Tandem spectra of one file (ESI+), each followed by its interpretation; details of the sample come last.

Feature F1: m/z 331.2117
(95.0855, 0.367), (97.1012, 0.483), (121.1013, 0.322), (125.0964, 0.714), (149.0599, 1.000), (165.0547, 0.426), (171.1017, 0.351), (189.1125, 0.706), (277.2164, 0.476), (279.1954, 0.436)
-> Ion C17H31O6+, likely [M+H]+ of C17H30O6; structure open. (p = 0.72). Retention 4.4 min.
Peak formulas, by exact mass: 189.1125 C9H17O4+ (loss of C8H14O2); 171.1017 C9H15O3+ (loss of C8H16O3); 165.0547 C9H9O3+ (loss of C8H22O3); 149.0599 C9H9O2+ (loss of C8H22O4); 125.0964 C8H13O+; 121.1013 C9H13+; 97.1012 C7H13+; 95.0855 C7H11+

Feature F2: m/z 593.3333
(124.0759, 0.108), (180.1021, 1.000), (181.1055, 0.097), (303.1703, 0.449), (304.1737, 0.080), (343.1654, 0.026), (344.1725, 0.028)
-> [M+H]+ of C33H44N4O6; best candidate, uncertain: Urobilinogen, CCC1=C(C)C(Cc2[nH]c(Cc3[nH]c(CC4NC(=O)C(C)=C4CC)c(C)c3CCC(=O)O)c(CCC(=O)O)c2C)NC1=O. (p = 0.65). Retention 4.4 min.
Structure candidates for C33H44N4O6 [M+H]+, most likely first: Urobilinogen, CCC1=C(C)C(Cc2[nH]c(Cc3[nH]c(CC4NC(=O)C(C)=C4CC)c(C)c3CCC(=O)O)c(CCC(=O)O)c2C)NC1=O: 0.65; CCC1=C(C)C(Cc2[nH]c(Cc3[nH]c(CC4NC(=O)C(CC)=C4C)c(C)c3CCC(=O)O)c(CCC(=O)O)c2C)NC1=O: 0.06; none of these: 0.29
Peak formulas, by exact mass: 303.1703 C17H23N2O3+; 180.1021 C10H14NO2+; 124.0759 C7H10NO+

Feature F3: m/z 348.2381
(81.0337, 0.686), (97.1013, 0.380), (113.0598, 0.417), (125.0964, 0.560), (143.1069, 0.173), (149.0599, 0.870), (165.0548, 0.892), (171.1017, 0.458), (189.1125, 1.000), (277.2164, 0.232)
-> Ion C17H34NO6+, likely [M+NH4]+ of C17H30O6; structure open. (p = 0.84). Retention 4.4 min.
Peak formulas, by exact mass: 189.1125 C9H17O4+ (loss of C8H17NO2); 171.1017 C9H15O3+ (loss of C8H19NO3); 165.0548 C9H9O3+ (loss of C8H25NO3); 149.0599 C9H9O2+ (loss of C8H25NO4); 143.1069 C8H15O2+; 125.0964 C8H13O+; 113.0598 C6H9O2+; 97.1013 C7H13+; 81.0337 C5H5O+

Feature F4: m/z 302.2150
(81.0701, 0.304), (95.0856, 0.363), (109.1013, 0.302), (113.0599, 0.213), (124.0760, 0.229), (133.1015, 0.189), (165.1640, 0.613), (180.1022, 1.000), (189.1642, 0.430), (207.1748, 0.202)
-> Ion formula probably C16H32NO2S+. A better scan would help confirm this. (p = 0.79). Retention 4.4 min.
Peak formulas, by exact mass: 207.1748 C14H23O+ (loss of C2H9NOS); 189.1642 C14H21+ (loss of C2H11NO2S); 165.1640 C12H21+ (loss of C4H11NO2S); 133.1015 C10H13+ (loss of C6H19NO2S); 124.0760 C7H10NO+ (loss of C9H22OS); 113.0599 C6H9O2+ (loss of C10H23NS); 109.1013 C8H13+ (loss of C8H19NO2S); 95.0856 C7H11+; 81.0701 C6H9+

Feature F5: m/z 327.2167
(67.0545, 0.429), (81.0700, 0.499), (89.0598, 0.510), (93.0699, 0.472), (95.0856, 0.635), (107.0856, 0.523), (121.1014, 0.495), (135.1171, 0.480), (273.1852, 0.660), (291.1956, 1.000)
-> Ion C18H31O5+, likely [M+H]+ of C18H30O5; structure open. (p = 0.74). Retention 4.4 min.
Peak formulas, by exact mass: 291.1956 C18H27O3+ (loss of 2 H2O); 273.1852 C18H25O2+ (loss of 3 H2O); 135.1171 C10H15+ (loss of C8H16O5); 121.1014 C9H13+; 107.0856 C8H11+; 95.0856 C7H11+; 93.0699 C7H9+; 81.0700 C6H9+; 67.0545 C5H7+

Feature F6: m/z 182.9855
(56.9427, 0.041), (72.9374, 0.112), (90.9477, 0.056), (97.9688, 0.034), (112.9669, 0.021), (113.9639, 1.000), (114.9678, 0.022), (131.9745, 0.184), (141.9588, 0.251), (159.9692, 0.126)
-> Likely inorganic or metal-containing ion. (p = 0.80). Retention 4.5 min.

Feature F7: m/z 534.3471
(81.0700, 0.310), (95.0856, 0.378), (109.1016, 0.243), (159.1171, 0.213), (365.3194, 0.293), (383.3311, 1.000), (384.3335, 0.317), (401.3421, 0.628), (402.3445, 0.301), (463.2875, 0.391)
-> Ion C27H52NO7S+, likely [M+NH4]+ of C27H48O7S; structure open. (p = 0.85). Retention 4.5 min.
Peak formulas, by exact mass: 463.2875 C27H43O4S+ (loss of H9NO3); 159.1171 C12H15+; 109.1016 C8H13+; 95.0856 C7H11+; 81.0700 C6H9+

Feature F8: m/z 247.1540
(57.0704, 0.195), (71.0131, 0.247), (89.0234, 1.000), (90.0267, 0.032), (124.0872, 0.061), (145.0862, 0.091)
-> [M+H]+ of C12H22O5; best candidate, uncertain: dibutyl (s)-malate, CCCCOC(=O)CC(O)C(=O)OCCCC. (p = 0.67). Retention 4.5 min.
Structure candidates for C12H22O5 [M+H]+, most likely first: dibutyl (s)-malate, CCCCOC(=O)CC(O)C(=O)OCCCC: 0.67; none of these: 0.33
Peak formulas, by exact mass: 145.0862 C7H13O3+ (loss of C5H10O2); 89.0234 C3H5O3+ (loss of C9H18O2); 71.0131 C3H3O2+ (loss of C9H20O3); 57.0704 C4H9+ (loss of C8H14O5)

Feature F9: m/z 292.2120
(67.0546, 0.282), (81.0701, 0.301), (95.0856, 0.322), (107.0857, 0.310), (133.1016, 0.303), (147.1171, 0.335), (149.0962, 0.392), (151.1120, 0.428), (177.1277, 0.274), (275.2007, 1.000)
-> Small ions: 81.0701 C6H9+, 67.0546 C5H7+. No formula scored well. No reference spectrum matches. Retention 4.5 min.

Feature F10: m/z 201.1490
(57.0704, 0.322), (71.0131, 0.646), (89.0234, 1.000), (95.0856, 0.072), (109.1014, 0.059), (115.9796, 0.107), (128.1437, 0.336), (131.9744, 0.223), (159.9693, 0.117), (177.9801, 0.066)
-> Ion C11H21O3+, likely [M+H]+ of C11H20O3; structure open. (p = 0.75). Retention 4.5 min.
Structure candidates for C11H20O3 [M+H]+, most likely first: octyl 3-oxopropanoate, CCCCCCCCOC(=O)CC=O: 0.16; none of these: 0.84
Peak formulas, by exact mass: 109.1014 C8H13+ (loss of C3H8O3); 95.0856 C7H11+ (loss of C4H10O3); 89.0234 C3H5O3+ (loss of C8H16); 71.0131 C3H3O2+ (loss of C8H18O); 57.0704 C4H9+ (loss of C7H12O3)

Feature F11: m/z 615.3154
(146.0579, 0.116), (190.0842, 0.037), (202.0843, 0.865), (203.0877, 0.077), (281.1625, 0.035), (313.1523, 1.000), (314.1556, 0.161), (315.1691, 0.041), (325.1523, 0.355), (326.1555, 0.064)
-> [M+Na]+ of C33H44N4O6, probably Urobilinogen, CCC1=C(C)C(Cc2[nH]c(Cc3[nH]c(CC4NC(=O)C(C)=C4CC)c(C)c3CCC(=O)O)c(CCC(=O)O)c2C)NC1=O. Likely class: Tetrapyrroles and derivatives. (p = 0.73). Retention 4.5 min.
Structure candidates for C33H44N4O6 [M+Na]+, most likely first: Urobilinogen, CCC1=C(C)C(Cc2[nH]c(Cc3[nH]c(CC4NC(=O)C(C)=C4CC)c(C)c3CCC(=O)O)c(CCC(=O)O)c2C)NC1=O: 0.73; CCC1=C(C)C(Cc2[nH]c(Cc3[nH]c(CC4NC(=O)C(CC)=C4C)c(C)c3CCC(=O)O)c(CCC(=O)O)c2C)NC1=O: 0.08; none of these: 0.19
Peak formulas, by exact mass: 315.1691 C16H24N2NaO3+; 202.0843 C10H13NNaO2+; 146.0579 C7H9NNaO+

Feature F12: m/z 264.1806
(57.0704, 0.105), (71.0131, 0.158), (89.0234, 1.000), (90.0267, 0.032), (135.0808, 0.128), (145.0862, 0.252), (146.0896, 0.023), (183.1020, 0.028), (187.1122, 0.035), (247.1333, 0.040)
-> [M+NH4]+ of C12H22O5, probably dibutyl (s)-malate, CCCCOC(=O)CC(O)C(=O)OCCCC. (p = 0.71). Retention 4.5 min.
Structure candidates for C12H22O5 [M+NH4]+, most likely first: dibutyl (s)-malate, CCCCOC(=O)CC(O)C(=O)OCCCC: 0.71; none of these: 0.29
Peak formulas, by exact mass: 145.0862 C7H13O3+ (loss of C5H13NO2); 135.0808 C9H11O+ (loss of C3H15NO4); 89.0234 C3H5O3+ (loss of C9H21NO2); 71.0131 C3H3O2+ (loss of C9H23NO3); 57.0704 C4H9+

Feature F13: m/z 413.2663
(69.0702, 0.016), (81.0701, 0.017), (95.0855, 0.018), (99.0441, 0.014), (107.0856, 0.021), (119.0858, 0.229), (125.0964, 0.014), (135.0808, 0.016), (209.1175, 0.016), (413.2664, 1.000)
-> Ion formula probably C24H38NaO4+. (p = 0.58). Retention 4.5 min.
Peak formulas, by exact mass: 413.2664 C24H38NaO4+ precursor; 209.1175 C12H17O3+; 135.0808 C9H11O+; 125.0964 C8H13O+; 119.0858 C9H11+; 107.0856 C8H11+; 99.0441 C5H7O2+; 95.0855 C7H11+; 81.0701 C6H9+; 69.0702 C5H9+

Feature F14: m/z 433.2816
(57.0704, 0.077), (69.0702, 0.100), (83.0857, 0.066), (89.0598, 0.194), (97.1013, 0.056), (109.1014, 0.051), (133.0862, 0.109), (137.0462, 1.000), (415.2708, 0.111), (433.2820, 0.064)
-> Ion formula probably C23H37N4O4+. (p = 0.54). Retention 4.6 min.
Peak formulas, by exact mass: 433.2820 C23H37N4O4+ precursor; 415.2708 C23H35N4O3+ (loss of H2O); 137.0462 C5H5N4O+; 109.1014 C8H13+; 97.1013 C7H13+; 83.0857 C6H11+; 69.0702 C5H9+; 57.0704 C4H9+

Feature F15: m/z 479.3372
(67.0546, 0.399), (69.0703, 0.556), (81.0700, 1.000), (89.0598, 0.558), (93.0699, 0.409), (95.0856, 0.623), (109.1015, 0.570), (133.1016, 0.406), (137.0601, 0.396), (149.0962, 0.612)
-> Ion C28H47O6+, likely [M+H]+ of C28H46O6; structure open. (p = 0.80). Retention 4.6 min.
Peak formulas, by exact mass: 149.0962 C10H13O+; 137.0601 C8H9O2+; 133.1016 C10H13+; 109.1015 C8H13+; 95.0856 C7H11+; 93.0699 C7H9+; 81.0700 C6H9+; 69.0703 C5H9+; 67.0546 C5H7+

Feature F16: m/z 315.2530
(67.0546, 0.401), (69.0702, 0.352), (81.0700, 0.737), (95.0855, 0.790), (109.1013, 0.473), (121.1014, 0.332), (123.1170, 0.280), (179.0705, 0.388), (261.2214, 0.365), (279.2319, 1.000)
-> Ion C18H35O4+, likely [M+H]+ of C18H34O4; structure open. (p = 0.79). Retention 4.6 min.
Structure candidates for C18H34O4 [M+H]+, most likely first: 18-hydroxy-(9,10)-epoxy-octadecanoate, O=C(O)CCCCCCCC1OC1CCCCCCCCO: 0.10; none of these: 0.90
Peak formulas, by exact mass: 279.2319 C18H31O2+ (loss of 2 H2O); 261.2214 C18H29O+ (loss of 3 H2O); 123.1170 C9H15+ (loss of C9H20O4); 121.1014 C9H13+ (loss of C9H22O4); 109.1013 C8H13+; 95.0855 C7H11+; 81.0700 C6H9+; 69.0702 C5H9+; 67.0546 C5H7+

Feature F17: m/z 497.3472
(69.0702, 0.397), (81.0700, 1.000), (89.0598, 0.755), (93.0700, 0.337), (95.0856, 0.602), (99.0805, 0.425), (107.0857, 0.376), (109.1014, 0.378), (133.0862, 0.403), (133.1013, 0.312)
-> Ion formula probably C28H49O7+. This ion alone may not settle the call. (p = 0.90). Retention 4.6 min.
Peak formulas, by exact mass: 133.1013 C10H13+; 109.1014 C8H13+; 107.0857 C8H11+; 99.0805 C6H11O+; 95.0856 C7H11+; 93.0700 C7H9+; 81.0700 C6H9+; 69.0702 C5H9+

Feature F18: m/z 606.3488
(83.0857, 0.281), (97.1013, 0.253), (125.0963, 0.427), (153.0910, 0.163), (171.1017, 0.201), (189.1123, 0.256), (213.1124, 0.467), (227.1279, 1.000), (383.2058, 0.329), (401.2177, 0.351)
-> Ion formula probably C29H52NO12+. Retention 4.6 min.
Peak formulas, by exact mass: 401.2177 C20H33O8+; 383.2058 C20H31O7+; 227.1279 C12H19O4+; 213.1124 C11H17O4+; 189.1123 C9H17O4+; 171.1017 C9H15O3+; 153.0910 C9H13O2+; 125.0963 C8H13O+; 97.1013 C7H13+; 83.0857 C6H11+

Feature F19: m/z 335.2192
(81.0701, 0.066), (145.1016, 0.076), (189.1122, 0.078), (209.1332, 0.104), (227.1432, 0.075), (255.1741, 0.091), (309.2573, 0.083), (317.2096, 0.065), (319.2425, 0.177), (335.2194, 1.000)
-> Ion formula probably C18H32NaO4+. A better scan would help confirm this. (p = 0.86). Retention 4.7 min.
Peak formulas, by exact mass: 335.2194 C18H32NaO4+ precursor; 317.2096 C18H30NaO3+ (loss of H2O); 189.1122 C9H17O4+ (loss of C9H15Na); 145.1016 C11H13+ (loss of C7H19NaO4); 81.0701 C6H9+

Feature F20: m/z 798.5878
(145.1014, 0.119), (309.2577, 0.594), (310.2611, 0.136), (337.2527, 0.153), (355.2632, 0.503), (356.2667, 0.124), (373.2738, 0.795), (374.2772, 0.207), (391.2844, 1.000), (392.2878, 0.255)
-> [2M+NH4]+ of C24H38O4; probably 12-Ketolithocholic acid, CC(CCC(=O)O)C1CCC2C3CCC4CC(O)CCC4(C)C3CC(=O)C12C or a near isomer. Likely class: Steroids and steroid derivatives. This ion alone may not settle the call. (p = 0.74). Retention 4.7 min.
Peak formulas, by exact mass: 391.2844 C24H39O4+; 373.2738 C24H37O3+; 355.2632 C24H35O2+; 337.2527 C24H33O+; 309.2577 C23H33+; 145.1014 C11H13+

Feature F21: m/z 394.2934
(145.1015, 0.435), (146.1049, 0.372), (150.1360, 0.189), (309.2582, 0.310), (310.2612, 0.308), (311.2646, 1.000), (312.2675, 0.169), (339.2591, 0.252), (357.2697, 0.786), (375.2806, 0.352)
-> Ion formula probably C23H40NO4+. A better scan would help confirm this. Retention 4.7 min.

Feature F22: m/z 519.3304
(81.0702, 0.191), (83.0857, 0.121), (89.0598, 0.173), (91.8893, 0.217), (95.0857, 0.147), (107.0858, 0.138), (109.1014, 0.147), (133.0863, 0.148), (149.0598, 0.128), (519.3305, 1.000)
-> Ion formula probably C30H47O7+. A better scan would help confirm this. (p = 0.71). Retention 4.7 min.
Peak formulas, by exact mass: 519.3305 C30H47O7+ precursor; 149.0598 C9H9O2+; 109.1014 C8H13+; 107.0858 C8H11+; 95.0857 C7H11+; 83.0857 C6H11+; 81.0702 C6H9+

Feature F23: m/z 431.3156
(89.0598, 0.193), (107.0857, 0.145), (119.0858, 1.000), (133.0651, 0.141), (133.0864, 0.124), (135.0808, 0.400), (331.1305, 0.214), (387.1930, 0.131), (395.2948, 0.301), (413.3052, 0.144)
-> Ion C27H43O4+, likely [M+H]+ of C27H42O4; structure open. (p = 0.76). Retention 4.7 min.
Structure candidates for C27H42O4 [M+H]+, most likely first: 23S,25-dihydroxy-24-oxocholecalciferol, C=C1CCC(O)CC1=CC=C1CCCC2(C)C1CCC2C(C)CC(O)C(=O)C(C)(C)O: 0.08; dihydroxy-24-oxocalciol, C=C1C(=CC=C2CCCC3(C)C2CCC3C(C)CCC(=O)C(C)(C)O)CC(O)CC1O: 0.06; 25-Hydroxyvitamin D3-26,23-lactol, C=C1CCC(O)CC1=CC=C1CCCC2(C)C1CCC2C(C)CC1CC(C)(O)C(O)O1: 0.04; 1,25-Dihydroxy-23-oxo-vitamin D3, C=C1C(=CC=C2CCCC3(C)C2CCC3C(C)CC(=O)CC(C)(C)O)CC(O)CC1O: 0.03; none of these: 0.79
Peak formulas, by exact mass: 413.3052 C27H41O3+ (loss of H2O); 395.2948 C27H39O2+ (loss of 2 H2O); 135.0808 C9H11O+; 133.0651 C9H9O+; 119.0858 C9H11+; 107.0857 C8H11+

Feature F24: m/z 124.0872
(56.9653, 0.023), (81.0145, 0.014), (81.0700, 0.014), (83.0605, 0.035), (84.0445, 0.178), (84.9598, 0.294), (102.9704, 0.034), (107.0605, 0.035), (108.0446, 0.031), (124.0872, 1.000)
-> Ion formula probably C6H10N3+. This spectrum alone may not be enough to confirm it. Retention 4.7 min.

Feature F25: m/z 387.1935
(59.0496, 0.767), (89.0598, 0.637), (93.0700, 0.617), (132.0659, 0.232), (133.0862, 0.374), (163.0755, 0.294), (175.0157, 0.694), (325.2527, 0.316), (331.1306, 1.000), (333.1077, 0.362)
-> Neutral losses: C4H8 to 331.1306. Small ions: 133.0862 C6H13O3+, 132.0659 C5H10NO3+, 93.0700 C7H9+, 89.0598 C4H9O2+, 59.0496 C3H7O+. Commonly read as 133.0862 (polyethylene glycol unit), 89.0598 (polyethylene glycol unit), though other structures fit. No formula scored well. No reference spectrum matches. Retention 4.7 min.

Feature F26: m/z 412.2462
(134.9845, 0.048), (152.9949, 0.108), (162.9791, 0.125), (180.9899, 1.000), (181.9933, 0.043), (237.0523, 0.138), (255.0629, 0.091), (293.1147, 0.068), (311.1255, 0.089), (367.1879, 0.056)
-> Ion C18H39NO7P+, likely [M+NH4]+ of C18H35O7P; structure open. (p = 0.80). Retention 4.8 min.
Peak formulas, by exact mass: 367.1879 C16H32O7P+ (loss of C2H7N); 311.1255 C12H24O7P+ (loss of C6H15N); 255.0629 C8H16O7P+ (loss of C10H23N); 180.9899 C4H6O6P+; 162.9791 C4H4O5P+; 152.9949 C3H6O5P+; 134.9845 C3H4O4P+

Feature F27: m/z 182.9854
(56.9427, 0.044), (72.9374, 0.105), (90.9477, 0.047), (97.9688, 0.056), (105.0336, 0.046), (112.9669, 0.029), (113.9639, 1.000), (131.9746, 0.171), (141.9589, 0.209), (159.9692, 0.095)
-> Likely inorganic or metal-containing ion. (p = 0.80). Retention 4.8 min.

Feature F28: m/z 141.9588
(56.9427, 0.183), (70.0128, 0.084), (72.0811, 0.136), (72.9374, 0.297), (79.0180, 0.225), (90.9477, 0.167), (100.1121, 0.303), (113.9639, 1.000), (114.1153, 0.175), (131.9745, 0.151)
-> Reads as iron adduct ion (FeC3H4NO2+). (p = 0.97). Retention 4.8 min.

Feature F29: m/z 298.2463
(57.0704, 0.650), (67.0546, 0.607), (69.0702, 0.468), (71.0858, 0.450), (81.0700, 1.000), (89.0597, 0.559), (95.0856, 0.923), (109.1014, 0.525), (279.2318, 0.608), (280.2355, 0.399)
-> Ion formula probably C18H33O3+. The selected precursor is its M+1 isotope peak. (p = 0.84). Retention 4.8 min.

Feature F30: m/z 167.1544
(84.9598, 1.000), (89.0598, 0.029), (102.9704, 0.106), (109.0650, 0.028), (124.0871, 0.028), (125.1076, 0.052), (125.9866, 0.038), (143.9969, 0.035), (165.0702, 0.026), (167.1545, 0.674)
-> Ion formula probably C10H19N2+. This spectrum alone may not be enough to confirm it. Much of the strong signal is not assigned to this ion. Retention 4.9 min.

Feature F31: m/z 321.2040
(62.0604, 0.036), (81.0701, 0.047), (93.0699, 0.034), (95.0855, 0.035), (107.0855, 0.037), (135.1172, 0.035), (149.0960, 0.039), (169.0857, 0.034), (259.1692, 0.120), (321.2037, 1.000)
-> Ion C17H30NaO4+, likely [M+Na]+ of C17H30O4; structure open. This ion alone may not settle the call. (p = 0.89). Retention 4.9 min.
Peak formulas, by exact mass: 321.2037 C17H30NaO4+ precursor; 169.0857 C9H13O3+ (loss of C8H17NaO); 149.0960 C10H13O+ (loss of C7H17NaO3); 135.1172 C10H15+ (loss of C7H15NaO4); 107.0855 C8H11+; 95.0855 C7H11+; 93.0699 C7H9+; 81.0701 C6H9+

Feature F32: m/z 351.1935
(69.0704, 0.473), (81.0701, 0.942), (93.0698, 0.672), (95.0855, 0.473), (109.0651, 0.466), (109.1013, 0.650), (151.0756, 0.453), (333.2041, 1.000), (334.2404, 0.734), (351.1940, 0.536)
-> Ion formula probably C18H32KO4+. This ion alone may not settle the call. (p = 0.74). Retention 4.9 min.
Peak formulas, by exact mass: 351.1940 C18H32KO4+ precursor; 151.0756 C9H11O2+; 109.1013 C8H13+; 109.0651 C7H9O+; 95.0855 C7H11+; 93.0698 C7H9+; 81.0701 C6H9+; 69.0704 C5H9+

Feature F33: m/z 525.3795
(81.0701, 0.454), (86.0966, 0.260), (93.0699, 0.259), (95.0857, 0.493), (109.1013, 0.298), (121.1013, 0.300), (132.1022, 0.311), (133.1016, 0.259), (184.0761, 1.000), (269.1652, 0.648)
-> Small ions: 133.1016 C10H13+, 132.1022 C6H14NO2+, 121.1013 C9H13+, 109.1013 C8H13+, 95.0857 C7H11+, 93.0699 C7H9+, 86.0966 C5H12N+, 81.0701 C6H9+. Candidate ion formulas, none certain: C31H49N4O3+ (100% of fragment height). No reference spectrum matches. Retention 4.9 min.

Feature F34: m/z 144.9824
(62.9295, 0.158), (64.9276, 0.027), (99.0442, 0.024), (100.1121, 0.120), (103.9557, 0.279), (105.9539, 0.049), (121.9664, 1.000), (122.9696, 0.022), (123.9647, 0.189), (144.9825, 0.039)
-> Likely inorganic or metal-containing ion. (p = 0.80). Retention 4.9 min.

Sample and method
Organism or sample type: Homo sapiens
Acquired on: Q Exactive
Study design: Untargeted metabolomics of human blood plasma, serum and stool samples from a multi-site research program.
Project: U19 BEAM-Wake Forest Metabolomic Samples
